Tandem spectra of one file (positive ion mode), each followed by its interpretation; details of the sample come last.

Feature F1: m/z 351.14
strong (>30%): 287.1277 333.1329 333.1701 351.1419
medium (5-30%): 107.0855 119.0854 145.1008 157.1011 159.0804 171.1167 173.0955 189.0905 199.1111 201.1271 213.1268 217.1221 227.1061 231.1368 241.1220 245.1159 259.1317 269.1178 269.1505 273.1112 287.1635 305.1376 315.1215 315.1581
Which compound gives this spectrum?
Reads as calcium adduct ion (CaC18H28O2Cl+). tR 5.2 min.

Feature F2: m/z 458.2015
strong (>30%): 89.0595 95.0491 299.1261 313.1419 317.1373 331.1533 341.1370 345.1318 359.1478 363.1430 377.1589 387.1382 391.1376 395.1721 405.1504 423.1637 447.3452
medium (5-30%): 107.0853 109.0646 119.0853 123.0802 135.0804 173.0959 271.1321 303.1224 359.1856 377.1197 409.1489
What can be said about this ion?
Low-mass fragments fit 135.0804 C9H11O+, 123.0802 C8H11O+, 119.0853 C9H11+, 109.0646 C7H9O+, 107.0853 C8H11+, 95.0491 C6H7O+, 89.0595 C4H9O2+. Formula: undetermined. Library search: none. tR 5.2 min.

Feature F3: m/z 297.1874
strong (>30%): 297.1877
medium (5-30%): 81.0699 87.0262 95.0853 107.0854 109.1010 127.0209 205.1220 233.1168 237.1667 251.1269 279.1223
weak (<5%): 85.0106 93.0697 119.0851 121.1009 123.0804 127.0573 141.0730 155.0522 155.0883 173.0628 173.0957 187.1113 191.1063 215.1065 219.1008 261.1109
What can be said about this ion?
Low-mass fragments fit 123.0804 C8H11O+, 121.1009 C9H13+, 119.0851 C9H11+, 109.1010 C8H13+, 107.0854 C8H11+, 95.0853 C7H11+, 93.0697 C7H9+, 81.0699 C6H9+. Formula: undetermined. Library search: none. tR 5.2 min.

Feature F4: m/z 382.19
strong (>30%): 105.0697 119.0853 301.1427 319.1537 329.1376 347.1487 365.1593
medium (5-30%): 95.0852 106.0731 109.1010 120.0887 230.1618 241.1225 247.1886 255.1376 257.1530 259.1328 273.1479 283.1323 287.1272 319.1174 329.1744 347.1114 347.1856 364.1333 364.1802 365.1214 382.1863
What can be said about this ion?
Likely metal adduct ion. tR 5.3 min.

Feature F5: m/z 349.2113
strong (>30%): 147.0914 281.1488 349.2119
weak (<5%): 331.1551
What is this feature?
Low-mass fragments fit 147.0914 C9H11N2+. Formula: undetermined. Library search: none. tR 5.3 min.

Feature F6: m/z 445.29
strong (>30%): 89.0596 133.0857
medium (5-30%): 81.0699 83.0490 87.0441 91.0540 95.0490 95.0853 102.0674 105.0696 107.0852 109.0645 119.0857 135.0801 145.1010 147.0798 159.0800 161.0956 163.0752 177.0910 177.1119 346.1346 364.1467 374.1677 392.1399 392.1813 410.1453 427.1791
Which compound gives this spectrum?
Low-mass fragments fit 147.0798 C10H11O+, 135.0801 C9H11O+, 119.0857 C9H11+, 109.0645 C7H9O+, 107.0852 C8H11+, 105.0696 C8H9+, 95.0853 C7H11+, 95.0490 C6H7O+, 91.0540 C7H7+, 89.0596 C4H9O2+, 87.0441 C4H7O2+, 83.0490 C5H7O+, 81.0699 C6H9+. Formula: undetermined. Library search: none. tR 5.3 min.

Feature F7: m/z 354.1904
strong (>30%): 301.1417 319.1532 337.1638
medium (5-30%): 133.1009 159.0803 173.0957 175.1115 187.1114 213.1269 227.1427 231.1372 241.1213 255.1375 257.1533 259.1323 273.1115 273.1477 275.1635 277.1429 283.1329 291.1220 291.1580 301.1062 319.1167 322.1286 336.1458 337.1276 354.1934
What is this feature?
Formula: undetermined. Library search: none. tR 5.3 min.

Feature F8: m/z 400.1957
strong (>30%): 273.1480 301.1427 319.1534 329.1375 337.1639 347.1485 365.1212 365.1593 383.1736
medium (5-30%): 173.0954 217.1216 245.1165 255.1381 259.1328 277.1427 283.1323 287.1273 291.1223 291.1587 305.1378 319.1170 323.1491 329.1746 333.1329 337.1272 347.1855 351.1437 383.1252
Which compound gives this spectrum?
Formula: undetermined. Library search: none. tR 5.3 min.

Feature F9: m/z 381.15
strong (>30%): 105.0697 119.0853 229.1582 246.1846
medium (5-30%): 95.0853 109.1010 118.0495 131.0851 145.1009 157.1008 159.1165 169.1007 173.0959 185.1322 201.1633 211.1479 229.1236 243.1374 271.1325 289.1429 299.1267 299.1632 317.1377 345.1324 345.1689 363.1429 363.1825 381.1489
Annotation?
Low-mass fragments fit 169.1007 C13H13+, 159.1165 C12H15+, 157.1008 C12H13+, 131.0851 C10H11+, 119.0853 C9H11+, 118.0495 C4H8NO3+, 109.1010 C8H13+, 105.0697 C8H9+, 95.0853 C7H11+. Formula: undetermined. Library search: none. tR 5.3 min.

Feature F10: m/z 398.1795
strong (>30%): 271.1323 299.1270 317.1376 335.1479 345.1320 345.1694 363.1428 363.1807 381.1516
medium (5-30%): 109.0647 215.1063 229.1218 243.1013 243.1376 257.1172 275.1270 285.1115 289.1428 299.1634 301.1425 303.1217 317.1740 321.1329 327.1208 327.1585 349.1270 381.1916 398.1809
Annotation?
Low-mass fragments fit 109.0647 C7H9O+. Formula: undetermined. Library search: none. tR 5.3 min.

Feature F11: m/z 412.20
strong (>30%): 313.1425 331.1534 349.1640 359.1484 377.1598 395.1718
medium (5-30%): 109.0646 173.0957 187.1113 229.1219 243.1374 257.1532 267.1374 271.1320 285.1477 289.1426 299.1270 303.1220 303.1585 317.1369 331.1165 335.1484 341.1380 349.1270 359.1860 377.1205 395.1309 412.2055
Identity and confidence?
Low-mass fragments fit 109.0646 C7H9O+. Formula: undetermined. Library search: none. tR 5.4 min.

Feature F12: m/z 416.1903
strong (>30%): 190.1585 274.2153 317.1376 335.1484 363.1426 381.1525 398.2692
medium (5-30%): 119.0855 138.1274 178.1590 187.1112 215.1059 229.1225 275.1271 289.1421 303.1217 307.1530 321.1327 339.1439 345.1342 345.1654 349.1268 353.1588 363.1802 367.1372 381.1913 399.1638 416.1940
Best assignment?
Low-mass fragments fit 138.1274 C9H16N+, 119.0855 C9H11+. Formula: undetermined. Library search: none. tR 5.4 min.

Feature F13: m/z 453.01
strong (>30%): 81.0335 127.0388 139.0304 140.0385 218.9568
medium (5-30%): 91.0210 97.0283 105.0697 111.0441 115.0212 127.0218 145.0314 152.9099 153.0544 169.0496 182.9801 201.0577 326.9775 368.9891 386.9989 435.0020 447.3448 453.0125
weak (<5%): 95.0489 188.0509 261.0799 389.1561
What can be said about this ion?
Low-mass fragments fit 169.0496 C8H9O4+, 153.0544 C8H9O3+, 127.0388 C6H7O3+, 111.0441 C6H7O2+, 105.0697 C8H9+, 97.0283 C5H5O2+, 81.0335 C5H5O+. Formula: undetermined. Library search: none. tR 5.4 min.

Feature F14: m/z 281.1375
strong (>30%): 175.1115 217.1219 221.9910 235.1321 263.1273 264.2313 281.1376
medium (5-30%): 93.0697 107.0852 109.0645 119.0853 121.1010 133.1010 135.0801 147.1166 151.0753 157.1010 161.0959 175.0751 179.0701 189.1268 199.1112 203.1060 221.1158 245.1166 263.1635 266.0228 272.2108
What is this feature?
Low-mass fragments fit 157.1010 C12H13+, 151.0753 C9H11O2+, 147.1166 C11H15+, 135.0801 C9H11O+, 121.1010 C9H13+, 119.0853 C9H11+, 109.0645 C7H9O+, 107.0852 C8H11+, 93.0697 C7H9+. Formula: undetermined. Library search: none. tR 5.4 min.

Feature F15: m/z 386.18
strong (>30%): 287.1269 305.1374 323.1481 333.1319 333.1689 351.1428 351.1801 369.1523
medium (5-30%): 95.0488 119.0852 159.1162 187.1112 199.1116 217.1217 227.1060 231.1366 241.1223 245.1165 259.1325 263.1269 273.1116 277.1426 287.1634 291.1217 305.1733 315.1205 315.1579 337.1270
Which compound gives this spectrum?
Low-mass fragments fit 159.1162 C12H15+, 119.0852 C9H11+, 95.0488 C6H7O+. Formula: undetermined. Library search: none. tR 5.5 min.
